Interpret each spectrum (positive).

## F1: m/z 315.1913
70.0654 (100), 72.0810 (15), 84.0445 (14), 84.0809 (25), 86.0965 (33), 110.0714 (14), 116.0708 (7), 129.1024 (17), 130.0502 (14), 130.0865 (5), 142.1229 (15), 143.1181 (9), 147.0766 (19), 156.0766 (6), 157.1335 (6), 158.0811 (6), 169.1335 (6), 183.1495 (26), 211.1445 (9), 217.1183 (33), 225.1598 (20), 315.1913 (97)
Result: Best ion formula, uncertain: C15H27N2O5+. This spectrum alone may not be enough to confirm it. Elutes at 26 s.
Fragment ions: m/z 70.0654 C4H8N+; m/z 72.0810 C4H10N+; m/z 84.0445 C4H6NO+; m/z 84.0809 C5H10N+; m/z 86.0965 C5H12N+; m/z 116.0708 C5H10NO2+; m/z 129.1024 C6H13N2O+; m/z 130.0502 C5H8NO3+; m/z 130.0865 C6H12NO2+; m/z 142.1229 C8H16NO+; m/z 143.1181 C7H15N2O+; m/z 147.0766 C5H11N2O3+; m/z 157.1335 C8H17N2O+; m/z 158.0811 C7H12NO3+; m/z 169.1335 C9H17N2O+; m/z 183.1495 C10H19N2O+; m/z 211.1445 C11H19N2O2+; m/z 217.1183 C9H17N2O4+ (C6H10O lost); m/z 225.1598 C12H21N2O2+ (C3H6O3 lost); m/z 315.1913 C15H27N2O5+ (precursor)

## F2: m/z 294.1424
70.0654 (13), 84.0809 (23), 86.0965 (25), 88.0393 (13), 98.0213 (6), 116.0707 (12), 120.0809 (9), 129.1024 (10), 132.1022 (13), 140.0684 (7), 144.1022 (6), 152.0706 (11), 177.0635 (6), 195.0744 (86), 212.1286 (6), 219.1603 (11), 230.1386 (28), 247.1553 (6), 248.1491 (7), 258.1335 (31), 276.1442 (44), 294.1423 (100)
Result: Fragments with one fitting formula: 152.0706 C8H10NO2+, 144.1022 C7H14NO2+, 132.1022 C6H14NO2+, 129.1024 C6H13N2O+, 120.0809 C8H10N+, 116.0707 C5H10NO2+, 88.0393 C3H6NO2+, 86.0965 C5H12N+, 84.0809 C5H10N+, 70.0654 C4H8N+. Often a marker: 86.0965 (leucine or isoleucine immonium), 84.0809 (lysine or pipecolate immonium), 70.0654 (proline immonium); isomers are possible. Elutes at 29 s.

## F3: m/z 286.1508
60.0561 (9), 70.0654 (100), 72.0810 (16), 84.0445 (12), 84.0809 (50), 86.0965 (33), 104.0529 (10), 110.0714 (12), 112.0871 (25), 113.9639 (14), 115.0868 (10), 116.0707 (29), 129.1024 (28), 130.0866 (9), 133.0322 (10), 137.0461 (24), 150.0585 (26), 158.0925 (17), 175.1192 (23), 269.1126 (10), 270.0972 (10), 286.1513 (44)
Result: C11H20N5O4+; most likely C11H19N5O4 as [M+H]+. No structure assigned. Likely class: Carboxylic acids and derivatives. A better scan would help confirm this. Elutes at 19 s.
Structure candidates for C11H19N5O4 [M+H]+, most likely first: NC(N)=NCCCC(NC(=O)C1CCC(=O)N1)C(=O)O, p=0.15; not listed, p=0.85
Fragment ions: m/z 70.0654 C4H8N+; m/z 72.0810 C4H10N+; m/z 84.0445 C4H6NO+; m/z 84.0809 C5H10N+; m/z 86.0965 C5H12N+; m/z 110.0714 C5H8N3+; m/z 112.0871 C5H10N3+; m/z 115.0868 C5H11N2O+; m/z 116.0707 C5H10NO2+; m/z 129.1024 C6H13N2O+; m/z 130.0866 C6H12NO2+; m/z 137.0461 C5H5N4O+; m/z 158.0925 C6H12N3O2+; m/z 175.1192 C6H15N4O2+; m/z 286.1513 C11H20N5O4+ (precursor)

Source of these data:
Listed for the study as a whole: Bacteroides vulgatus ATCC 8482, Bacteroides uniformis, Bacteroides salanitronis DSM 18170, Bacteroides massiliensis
Instrument: Q Exactive
Preparation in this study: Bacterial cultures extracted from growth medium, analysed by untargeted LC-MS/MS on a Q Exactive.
Treatment: no bile acids (control)
Strain: Lactobacillus johnsonii
Material: bacterial culture
Time: 72 h
Project: In vitro cultured bacteria with or with bile salts
Keywords: Bile acids, Mono-culture
